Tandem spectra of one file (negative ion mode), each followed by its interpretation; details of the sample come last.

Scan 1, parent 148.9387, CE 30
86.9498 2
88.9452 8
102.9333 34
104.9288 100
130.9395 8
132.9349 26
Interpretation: Likely inorganic or metal-containing ion. Confidence 0.80. The spectrum may be mixed. Retention time: 7.4 min.

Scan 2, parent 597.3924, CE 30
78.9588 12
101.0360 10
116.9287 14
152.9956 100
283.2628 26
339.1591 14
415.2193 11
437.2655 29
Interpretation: Formula candidates: C34H58ClO6- (score 0.11, explains 63%). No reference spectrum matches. The spectrum may be mixed. Retention time: 7.4 min.

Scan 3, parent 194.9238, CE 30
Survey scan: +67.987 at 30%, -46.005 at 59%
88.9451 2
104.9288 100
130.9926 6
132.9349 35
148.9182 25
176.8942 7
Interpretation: Likely inorganic or metal-containing ion. Confidence 0.80. Retention time: 7.4 min.

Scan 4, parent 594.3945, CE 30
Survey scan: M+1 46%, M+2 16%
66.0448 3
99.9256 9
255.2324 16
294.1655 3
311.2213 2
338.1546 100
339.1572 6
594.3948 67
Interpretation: Formula candidates: C30H61NO6PS- (score 0.09, explains 72%). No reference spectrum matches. Retention time: 7.3 min.

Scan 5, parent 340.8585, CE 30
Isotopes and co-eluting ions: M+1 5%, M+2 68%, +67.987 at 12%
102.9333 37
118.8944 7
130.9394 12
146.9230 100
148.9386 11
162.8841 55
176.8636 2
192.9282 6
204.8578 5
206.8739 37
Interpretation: Likely inorganic or metal-containing ion. Confidence 0.80. Retention time: 7.4 min.

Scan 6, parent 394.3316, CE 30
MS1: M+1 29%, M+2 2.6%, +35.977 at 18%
130.0872 100 C6H12NO2-
131.0908 31
152.9962 2
351.3454 14
394.3318 8 precursor
Interpretation: Ion C24H44NO3-, likely [M-H]- of C24H45NO3; structure open. A better scan would help confirm this. Confidence 0.86. Retention time: 7.3 min.

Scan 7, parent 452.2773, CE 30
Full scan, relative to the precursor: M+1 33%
78.9590 5 O3P-
87.0450 5 C4H7O2-
152.9956 14 C3H6O5P-
171.0061 12 C3H8O6P-
265.1469 1
363.3249 3
364.3292 2
378.2406 7 C18H37NO5P- (loss of C3H6O2)
381.3359 4
382.3402 2
383.3528 2
384.3543 3
407.2793 1
452.2770 100 precursor
Interpretation: Best ion formula, uncertain: C21H43NO7P-. Likely class: Glycerophospholipids. Confidence 0.83. Retention time: 7.3 min.

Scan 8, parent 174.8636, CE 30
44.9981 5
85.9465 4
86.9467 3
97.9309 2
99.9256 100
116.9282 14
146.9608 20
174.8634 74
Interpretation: Likely inorganic or metal-containing ion. Confidence 0.80. Retention time: 7.4 min.

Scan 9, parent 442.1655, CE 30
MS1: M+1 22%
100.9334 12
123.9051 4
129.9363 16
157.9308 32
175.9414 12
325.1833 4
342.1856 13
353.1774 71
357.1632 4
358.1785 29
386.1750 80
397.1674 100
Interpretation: Formula candidates: C27H24NO5- (score 0.61, explains 56%); C19H30N3O5P2- (score 0.39, explains 71%). The first would be C27H25NO5 as [M-H]-. Under C27H24NO5-: assigned ions: 386.1750 C25H24NO3-, 342.1856 C24H24NO-. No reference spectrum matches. Retention time: 7.3 min.

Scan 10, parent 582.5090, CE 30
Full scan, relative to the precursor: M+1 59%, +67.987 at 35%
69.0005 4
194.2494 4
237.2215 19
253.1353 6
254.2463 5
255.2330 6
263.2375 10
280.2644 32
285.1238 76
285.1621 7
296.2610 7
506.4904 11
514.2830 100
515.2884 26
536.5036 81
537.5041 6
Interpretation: Composition C35H68NO5-; not identified further. A better scan would help confirm this. Some main peaks are unassigned, so the spectrum may be mixed. Retention time: 7.3 min.

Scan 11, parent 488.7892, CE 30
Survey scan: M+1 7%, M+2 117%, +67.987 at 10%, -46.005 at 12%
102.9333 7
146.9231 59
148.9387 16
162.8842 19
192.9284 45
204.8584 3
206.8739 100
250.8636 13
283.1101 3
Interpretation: Likely inorganic or metal-containing ion. Confidence 0.80. Retention time: 7.4 min.

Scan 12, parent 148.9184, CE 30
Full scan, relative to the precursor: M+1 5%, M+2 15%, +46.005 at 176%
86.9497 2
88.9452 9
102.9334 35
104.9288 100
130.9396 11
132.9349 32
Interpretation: Likely inorganic or metal-containing ion. Confidence 0.80. Retention time: 7.4 min.

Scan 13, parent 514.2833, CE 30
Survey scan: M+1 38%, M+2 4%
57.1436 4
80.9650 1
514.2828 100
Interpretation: Best ion formula, uncertain: C26H44NO7S-. A better scan would help confirm this. Retention time: 7.3 min.

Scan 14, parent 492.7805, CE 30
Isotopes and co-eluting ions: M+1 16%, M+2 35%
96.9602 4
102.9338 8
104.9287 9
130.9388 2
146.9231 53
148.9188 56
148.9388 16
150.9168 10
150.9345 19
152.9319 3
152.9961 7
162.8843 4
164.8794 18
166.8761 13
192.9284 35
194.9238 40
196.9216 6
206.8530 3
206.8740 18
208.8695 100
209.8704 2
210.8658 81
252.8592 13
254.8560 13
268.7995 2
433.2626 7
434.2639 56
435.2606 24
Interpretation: Likely inorganic or metal-containing ion. Confidence 0.80. Retention time: 7.4 min.

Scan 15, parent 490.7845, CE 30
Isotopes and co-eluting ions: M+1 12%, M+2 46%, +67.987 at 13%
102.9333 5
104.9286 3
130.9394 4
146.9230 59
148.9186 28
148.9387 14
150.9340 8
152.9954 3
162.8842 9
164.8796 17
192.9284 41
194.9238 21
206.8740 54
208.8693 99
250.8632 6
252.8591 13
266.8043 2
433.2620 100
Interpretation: Likely inorganic or metal-containing ion. Confidence 0.80. Retention time: 7.4 min.

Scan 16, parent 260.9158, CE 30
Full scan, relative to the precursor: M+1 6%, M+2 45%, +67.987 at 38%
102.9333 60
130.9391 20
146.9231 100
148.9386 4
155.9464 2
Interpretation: Likely inorganic or metal-containing ion. Confidence 0.80. Retention time: 7.4 min.

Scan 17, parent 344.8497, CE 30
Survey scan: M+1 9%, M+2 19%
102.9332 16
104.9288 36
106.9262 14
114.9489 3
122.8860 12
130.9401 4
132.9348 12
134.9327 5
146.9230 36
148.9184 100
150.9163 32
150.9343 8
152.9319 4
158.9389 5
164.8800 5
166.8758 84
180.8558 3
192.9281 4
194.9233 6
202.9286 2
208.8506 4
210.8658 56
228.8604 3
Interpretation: Likely inorganic or metal-containing ion. Confidence 0.80. Retention time: 7.4 min.

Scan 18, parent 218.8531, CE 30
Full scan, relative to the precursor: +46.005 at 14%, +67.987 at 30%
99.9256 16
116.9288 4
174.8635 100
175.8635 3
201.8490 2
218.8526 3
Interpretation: Likely inorganic or metal-containing ion. Confidence 0.80. Retention time: 7.4 min.

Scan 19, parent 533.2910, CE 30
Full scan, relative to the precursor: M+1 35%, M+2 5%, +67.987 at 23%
96.9599 3
465.3033 100 C27H45O4S- (loss of CHNaO2)
466.3070 3
Interpretation: [M-H+HCOONa]- of C27H46O4S; a weak lead is cholesterol sulfate, CC(C)CCCC(C)C1CCC2C3CC=C4CC(OS(=O)(=O)O)CCC4(C)C3CCC12C or something close to it. Another ion of the same compound would help confirm this. Confidence 0.65. Retention time: 7.3 min.

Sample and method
Source: Mus musculus
Acquired on: Thermo Orbitrap Exploris 120
Preparation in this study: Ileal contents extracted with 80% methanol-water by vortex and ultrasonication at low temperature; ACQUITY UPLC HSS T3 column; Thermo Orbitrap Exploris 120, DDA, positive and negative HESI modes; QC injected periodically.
Dose: 24 mg/kg
Material: ileal contents
Treatment: sodium fluoride (gavage)
Time: 8 weeks
Extract: 80% methanol-water
Strain: C57BL/6J
Data set: High fluoride exposure disrupts the intestinal microbiota and induces intestinal barrier damage
Accession: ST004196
